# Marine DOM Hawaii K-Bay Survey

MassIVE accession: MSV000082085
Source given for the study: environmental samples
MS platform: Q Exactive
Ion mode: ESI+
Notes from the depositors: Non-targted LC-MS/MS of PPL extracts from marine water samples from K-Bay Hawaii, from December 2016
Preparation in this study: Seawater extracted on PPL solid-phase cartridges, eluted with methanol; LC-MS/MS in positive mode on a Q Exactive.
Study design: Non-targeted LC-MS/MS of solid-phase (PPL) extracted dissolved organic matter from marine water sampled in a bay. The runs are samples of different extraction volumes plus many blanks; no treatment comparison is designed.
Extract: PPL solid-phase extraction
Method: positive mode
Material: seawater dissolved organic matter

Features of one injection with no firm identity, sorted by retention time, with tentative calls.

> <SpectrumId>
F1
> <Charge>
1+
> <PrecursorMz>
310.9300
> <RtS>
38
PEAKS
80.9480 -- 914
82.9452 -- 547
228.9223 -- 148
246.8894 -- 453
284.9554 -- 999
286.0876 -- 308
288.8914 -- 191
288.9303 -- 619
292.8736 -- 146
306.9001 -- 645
Likely inorganic or metal-containing ion.

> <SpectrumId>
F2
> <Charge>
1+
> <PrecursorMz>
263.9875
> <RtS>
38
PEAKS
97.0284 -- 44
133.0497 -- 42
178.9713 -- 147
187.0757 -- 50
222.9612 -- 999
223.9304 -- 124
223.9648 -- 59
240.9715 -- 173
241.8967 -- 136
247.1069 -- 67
Likely inorganic or metal-containing ion.

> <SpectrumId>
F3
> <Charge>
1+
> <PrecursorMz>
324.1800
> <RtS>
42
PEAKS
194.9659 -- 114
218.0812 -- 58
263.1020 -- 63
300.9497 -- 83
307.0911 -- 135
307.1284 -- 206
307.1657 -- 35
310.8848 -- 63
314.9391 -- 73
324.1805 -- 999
No formula scored well. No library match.

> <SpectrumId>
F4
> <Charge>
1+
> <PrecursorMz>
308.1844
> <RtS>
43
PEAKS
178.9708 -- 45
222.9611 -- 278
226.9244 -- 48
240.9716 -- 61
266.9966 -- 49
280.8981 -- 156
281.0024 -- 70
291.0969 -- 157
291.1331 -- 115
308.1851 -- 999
Likely metal adduct ion. This scan alone may not settle the call.

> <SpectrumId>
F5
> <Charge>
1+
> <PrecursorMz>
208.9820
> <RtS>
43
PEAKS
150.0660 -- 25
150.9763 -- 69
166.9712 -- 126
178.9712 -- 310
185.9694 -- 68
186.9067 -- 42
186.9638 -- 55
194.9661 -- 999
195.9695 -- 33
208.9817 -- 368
Likely inorganic or metal-containing ion.

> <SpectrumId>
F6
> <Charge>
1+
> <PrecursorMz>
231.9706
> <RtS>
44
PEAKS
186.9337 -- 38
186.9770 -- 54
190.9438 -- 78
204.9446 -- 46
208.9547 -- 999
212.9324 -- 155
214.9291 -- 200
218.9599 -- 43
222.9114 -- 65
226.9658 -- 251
Likely inorganic or metal-containing ion.

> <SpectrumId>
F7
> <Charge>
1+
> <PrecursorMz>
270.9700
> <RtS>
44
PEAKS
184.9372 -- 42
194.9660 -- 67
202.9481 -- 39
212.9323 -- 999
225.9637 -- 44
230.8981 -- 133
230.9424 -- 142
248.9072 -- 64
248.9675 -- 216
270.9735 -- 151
Likely inorganic or metal-containing ion.

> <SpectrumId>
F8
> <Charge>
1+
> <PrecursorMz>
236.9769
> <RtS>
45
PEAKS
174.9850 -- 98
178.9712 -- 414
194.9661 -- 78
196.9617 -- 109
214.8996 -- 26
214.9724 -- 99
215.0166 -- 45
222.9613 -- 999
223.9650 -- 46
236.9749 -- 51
Likely inorganic or metal-containing ion.

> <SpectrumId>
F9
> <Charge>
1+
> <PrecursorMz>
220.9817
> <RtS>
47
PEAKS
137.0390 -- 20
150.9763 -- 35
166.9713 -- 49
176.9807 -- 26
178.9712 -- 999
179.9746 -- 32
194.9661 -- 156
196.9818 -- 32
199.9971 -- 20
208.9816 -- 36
Likely inorganic or metal-containing ion.

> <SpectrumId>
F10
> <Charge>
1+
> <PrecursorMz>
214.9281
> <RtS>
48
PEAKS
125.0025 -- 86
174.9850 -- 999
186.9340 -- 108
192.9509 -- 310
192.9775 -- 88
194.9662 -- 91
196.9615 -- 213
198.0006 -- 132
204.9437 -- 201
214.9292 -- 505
Likely inorganic or metal-containing ion.

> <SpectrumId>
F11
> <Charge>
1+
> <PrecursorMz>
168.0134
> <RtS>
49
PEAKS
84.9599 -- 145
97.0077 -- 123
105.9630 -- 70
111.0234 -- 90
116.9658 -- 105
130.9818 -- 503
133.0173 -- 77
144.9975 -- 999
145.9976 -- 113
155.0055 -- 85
No formula scored well. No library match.

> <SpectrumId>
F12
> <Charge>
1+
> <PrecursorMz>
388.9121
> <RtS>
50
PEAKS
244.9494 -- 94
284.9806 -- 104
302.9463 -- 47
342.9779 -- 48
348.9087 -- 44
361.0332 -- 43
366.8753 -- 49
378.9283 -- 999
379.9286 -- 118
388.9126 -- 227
Likely inorganic or metal-containing ion.

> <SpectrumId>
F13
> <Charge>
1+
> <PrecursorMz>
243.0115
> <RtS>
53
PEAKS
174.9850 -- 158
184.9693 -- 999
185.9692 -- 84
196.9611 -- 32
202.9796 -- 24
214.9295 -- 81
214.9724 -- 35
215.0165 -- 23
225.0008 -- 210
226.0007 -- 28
Likely inorganic or metal-containing ion.

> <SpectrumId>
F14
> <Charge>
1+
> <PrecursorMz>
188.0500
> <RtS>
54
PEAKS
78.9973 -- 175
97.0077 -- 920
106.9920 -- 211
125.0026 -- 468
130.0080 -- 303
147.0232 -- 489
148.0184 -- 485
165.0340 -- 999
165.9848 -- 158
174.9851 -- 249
No formula scored well. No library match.

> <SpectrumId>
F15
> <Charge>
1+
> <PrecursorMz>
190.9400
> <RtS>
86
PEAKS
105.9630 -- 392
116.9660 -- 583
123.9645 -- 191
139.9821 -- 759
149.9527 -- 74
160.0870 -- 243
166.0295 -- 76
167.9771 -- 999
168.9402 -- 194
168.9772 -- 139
Likely inorganic or metal-containing ion.
